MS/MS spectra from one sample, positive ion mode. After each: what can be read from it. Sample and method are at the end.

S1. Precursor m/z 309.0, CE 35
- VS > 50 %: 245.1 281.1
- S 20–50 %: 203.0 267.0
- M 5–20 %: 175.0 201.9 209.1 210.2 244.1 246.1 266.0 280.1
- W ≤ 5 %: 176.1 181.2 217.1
Reads as inorganic or metal-containing ion. This scan alone may not settle the call. Estimated probability 0.78. Elutes at 56.1 min.

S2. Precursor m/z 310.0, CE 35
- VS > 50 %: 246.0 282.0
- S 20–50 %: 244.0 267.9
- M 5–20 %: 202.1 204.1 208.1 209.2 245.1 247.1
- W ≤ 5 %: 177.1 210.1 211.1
Reads as inorganic or metal-containing ion. This scan alone may not settle the call. Estimated probability 0.78. Elutes at 56.1 min.

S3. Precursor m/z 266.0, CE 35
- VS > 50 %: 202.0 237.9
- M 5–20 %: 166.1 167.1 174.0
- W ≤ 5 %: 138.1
Reads as inorganic or metal-containing ion. This scan alone may not settle the call. Estimated probability 0.78. Elutes at 56.1 min.

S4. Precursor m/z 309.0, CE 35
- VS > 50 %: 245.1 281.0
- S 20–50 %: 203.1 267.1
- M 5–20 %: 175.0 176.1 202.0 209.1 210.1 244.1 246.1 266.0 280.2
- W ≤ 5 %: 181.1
Reads as inorganic or metal-containing ion. This scan alone may not settle the call. Estimated probability 0.78. Elutes at 56.1 min.

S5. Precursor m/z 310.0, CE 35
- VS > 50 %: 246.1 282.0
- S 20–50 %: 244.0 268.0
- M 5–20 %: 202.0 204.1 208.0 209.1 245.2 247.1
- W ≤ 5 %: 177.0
Reads as inorganic or metal-containing ion. This scan alone may not settle the call. Estimated probability 0.78. Elutes at 56.0 min.

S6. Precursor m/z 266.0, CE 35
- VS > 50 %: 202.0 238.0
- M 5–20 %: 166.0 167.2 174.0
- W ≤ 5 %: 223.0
Reads as inorganic or metal-containing ion. This scan alone may not settle the call. Estimated probability 0.78. Elutes at 56.0 min.

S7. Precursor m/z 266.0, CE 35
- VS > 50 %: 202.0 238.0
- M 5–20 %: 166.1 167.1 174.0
Reads as inorganic or metal-containing ion. This scan alone may not settle the call. Estimated probability 0.78. Elutes at 56.1 min.

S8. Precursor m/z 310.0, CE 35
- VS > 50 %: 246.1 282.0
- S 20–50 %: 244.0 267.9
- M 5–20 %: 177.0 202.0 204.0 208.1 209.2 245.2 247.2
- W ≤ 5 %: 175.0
Reads as inorganic or metal-containing ion. This scan alone may not settle the call. Estimated probability 0.78. Elutes at 56.1 min.

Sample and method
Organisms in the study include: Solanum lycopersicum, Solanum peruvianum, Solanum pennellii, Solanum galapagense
Acquired on: LTQ-FT (Thermo Fisher Scientific)
Sample metadata: cultivar: Furikoma; tissue: fruit; organism: Solanum lycopersicum
Data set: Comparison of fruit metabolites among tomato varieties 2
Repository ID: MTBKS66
